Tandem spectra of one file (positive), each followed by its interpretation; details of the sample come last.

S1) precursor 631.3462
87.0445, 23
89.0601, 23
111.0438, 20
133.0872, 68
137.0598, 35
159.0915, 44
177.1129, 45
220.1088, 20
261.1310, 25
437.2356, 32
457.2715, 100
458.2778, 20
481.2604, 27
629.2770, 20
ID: Fragments with one fitting formula: 159.0915 C10H11N2+, 111.0438 C6H7O2+. Retention 3.9 min.

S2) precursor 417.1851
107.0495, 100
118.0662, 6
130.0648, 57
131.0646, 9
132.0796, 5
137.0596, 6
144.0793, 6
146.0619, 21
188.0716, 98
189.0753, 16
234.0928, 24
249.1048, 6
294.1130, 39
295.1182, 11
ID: Fragments with one fitting formula: 144.0793 C10H10N+, 137.0596 C8H9O2+, 132.0796 C9H10N+, 130.0648 C9H8N+. Retention 3.9 min.

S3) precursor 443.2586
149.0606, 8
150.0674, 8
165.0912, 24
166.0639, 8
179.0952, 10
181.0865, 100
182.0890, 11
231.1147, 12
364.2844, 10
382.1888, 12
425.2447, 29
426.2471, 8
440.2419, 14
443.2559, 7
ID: Best ion formula, uncertain: C25H35N2O5+. This scan alone may not settle the call. Retention 4.1 min.

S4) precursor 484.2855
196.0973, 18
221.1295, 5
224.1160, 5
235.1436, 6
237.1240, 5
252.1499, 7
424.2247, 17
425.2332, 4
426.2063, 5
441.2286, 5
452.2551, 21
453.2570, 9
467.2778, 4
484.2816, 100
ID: No annotation. Retention 4.3 min.

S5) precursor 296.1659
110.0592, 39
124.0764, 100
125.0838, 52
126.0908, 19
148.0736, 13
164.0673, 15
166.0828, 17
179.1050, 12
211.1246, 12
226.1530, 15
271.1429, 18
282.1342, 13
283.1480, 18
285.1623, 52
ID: Fragments with one fitting formula: 126.0908 C7H12NO+. Retention 4.2 min.

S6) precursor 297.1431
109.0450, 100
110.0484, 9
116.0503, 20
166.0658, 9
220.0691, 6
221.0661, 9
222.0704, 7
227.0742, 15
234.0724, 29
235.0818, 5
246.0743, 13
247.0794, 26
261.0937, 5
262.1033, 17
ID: Candidate ion formulas, none certain: C18H18FN2O+ (score 0.54, explains 48%). If right, neutral C18H17FN2O, [M+H]+. Under C18H18FN2O+: fragment formulas: 166.0658 C9H9FNO+, 116.0503 C5H7FNO+, 109.0450 C7H6F+. Retention 4.0 min.

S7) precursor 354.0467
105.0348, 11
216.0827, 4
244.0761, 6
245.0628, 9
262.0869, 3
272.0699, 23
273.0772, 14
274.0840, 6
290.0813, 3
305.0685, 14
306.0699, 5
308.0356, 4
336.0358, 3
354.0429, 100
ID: Mass differences fit CH2O2 to 308.0356, SO3 to 274.0840. Fragments: 274.0840 C18H12NO2+, 272.0699 C18H10NO2+. Ion C18H12NO5S+, likely [M+H]+ of C18H11NO5S; structure open. Retention 3.9 min.

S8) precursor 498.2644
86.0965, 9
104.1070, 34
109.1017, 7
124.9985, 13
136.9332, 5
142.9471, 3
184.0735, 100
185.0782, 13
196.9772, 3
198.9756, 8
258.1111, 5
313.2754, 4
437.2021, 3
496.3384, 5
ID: Fragments with one fitting formula: 104.1070 C5H14NO+, 86.0965 C5H12N+. Retention 6.5 min.

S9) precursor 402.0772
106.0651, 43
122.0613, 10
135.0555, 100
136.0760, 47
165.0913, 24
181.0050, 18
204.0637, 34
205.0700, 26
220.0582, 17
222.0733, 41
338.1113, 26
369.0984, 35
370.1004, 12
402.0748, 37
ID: Fragments: 136.0760 C5H11FNO2+, 122.0613 C4H9FNO2+. Tentatively Cc1c(OCC(F)(F)F)ccnc1CS(=O)(=O)c1nc2ccc(O)cc2[nH]1 (C16H14F3N3O4S, [M+H]+). Likely class: Benzimidazoles. Retention 3.9 min.
Ranked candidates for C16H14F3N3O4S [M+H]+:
  Cc1c(OCC(F)(F)F)ccnc1CS(=O)(=O)c1nc2ccc(O)cc2[nH]1, p=67%
  Cc1c(OCC(F)(F)F)cc[n+]([O-])c1CS(=O)(=O)c1nc2ccccc2[nH]1, p=4%
  other, p=29%

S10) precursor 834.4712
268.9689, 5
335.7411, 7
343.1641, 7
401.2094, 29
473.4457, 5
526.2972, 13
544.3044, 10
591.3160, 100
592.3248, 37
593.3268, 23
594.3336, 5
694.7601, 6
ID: Peaks explained: 592.3248 C35H46NO7+, 591.3160 C33H43N4O6+. Tentatively Telithromycin, CCC1OC(=O)C(C)C(=O)C(C)C(OC2OC(C)CC(N(C)C)C2O)C(C)(OC)CC(C)C(=O)C(C)C2N(CCCCn3cnc(-c4cccnc4)c3)C(=O)OC12C or a related isomer (C43H65N5O10, [M+Na]+). Retention 5.0 min.
Ranked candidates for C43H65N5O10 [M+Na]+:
  Telithromycin, CCC1OC(=O)C(C)C(=O)C(C)C(OC2OC(C)CC(N(C)C)C2O)C(C)(OC)CC(C)C(=O)C(C)C2N(CCCCn3cnc(-c4cccnc4)c3)C(=O)OC12C, p=34%
  other, p=66%

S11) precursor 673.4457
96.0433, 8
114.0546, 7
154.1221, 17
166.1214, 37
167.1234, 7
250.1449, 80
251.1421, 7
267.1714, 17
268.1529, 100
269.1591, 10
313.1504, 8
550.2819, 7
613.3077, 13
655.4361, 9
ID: Fragments with one fitting formula: 154.1221 C9H16NO+, 114.0546 C5H8NO2+. Retention 5.1 min.

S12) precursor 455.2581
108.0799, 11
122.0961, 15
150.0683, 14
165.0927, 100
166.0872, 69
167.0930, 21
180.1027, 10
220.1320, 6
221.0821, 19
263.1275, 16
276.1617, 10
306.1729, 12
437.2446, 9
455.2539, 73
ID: Main product ions: 263.1275 C15H19O4+, 220.1320 C13H18NO2+, 122.0961 C8H12N+, 108.0799 C7H10N+. Best ion formula, uncertain: C26H35N2O5+. Retention 3.9 min.

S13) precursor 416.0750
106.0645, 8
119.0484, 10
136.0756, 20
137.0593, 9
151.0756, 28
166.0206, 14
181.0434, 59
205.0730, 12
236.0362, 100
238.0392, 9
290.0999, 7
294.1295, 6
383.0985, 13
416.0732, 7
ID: Fragments with one fitting formula: 137.0593 C8H9O2+, 136.0756 C8H10NO+, 106.0645 C7H8N+. Candidate ion formulas, none certain: C16H16F2N3O6S+ (score 0.12, explains 85%). Retention 4.1 min.

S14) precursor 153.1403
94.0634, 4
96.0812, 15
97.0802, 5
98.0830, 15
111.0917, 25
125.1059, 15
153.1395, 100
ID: Mass differences fit C2H4 to 125.1059, C3H6 to 111.0917. Fragments with one fitting formula: 111.0917 C6H11N2+. Retention 12.1 min.

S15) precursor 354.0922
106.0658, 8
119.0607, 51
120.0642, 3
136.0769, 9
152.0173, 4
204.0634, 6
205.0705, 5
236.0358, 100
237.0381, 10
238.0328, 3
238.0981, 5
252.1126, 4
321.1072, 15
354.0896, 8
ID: Assigned ions: 119.0607 C4H8FN2O+, 106.0658 C4H9FNO+. Ion formula C16H15F3N3OS+; adduct and structure open. Retention 4.2 min.

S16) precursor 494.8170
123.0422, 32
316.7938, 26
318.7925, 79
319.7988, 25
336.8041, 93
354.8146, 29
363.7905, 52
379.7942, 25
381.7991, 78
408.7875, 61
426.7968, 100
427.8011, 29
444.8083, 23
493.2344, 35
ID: Reads as inorganic or metal-containing ion. Retention 10.2 min.

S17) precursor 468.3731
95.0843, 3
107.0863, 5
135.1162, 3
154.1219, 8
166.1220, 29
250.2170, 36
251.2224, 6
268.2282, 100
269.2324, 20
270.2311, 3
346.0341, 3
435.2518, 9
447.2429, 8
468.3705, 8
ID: Fragments with one fitting formula: 166.1220 C10H16NO+, 154.1219 C9H16NO+. Retention 5.5 min.

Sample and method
Species: Homo sapiens
MS platform: maXis
Study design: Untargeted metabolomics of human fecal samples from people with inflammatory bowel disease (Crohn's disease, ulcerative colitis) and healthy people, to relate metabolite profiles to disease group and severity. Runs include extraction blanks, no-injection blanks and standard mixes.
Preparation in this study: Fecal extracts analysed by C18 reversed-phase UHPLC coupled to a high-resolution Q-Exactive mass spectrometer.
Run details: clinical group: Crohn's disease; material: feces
Study: IBD Severity Part 2 Human Samples
Accession: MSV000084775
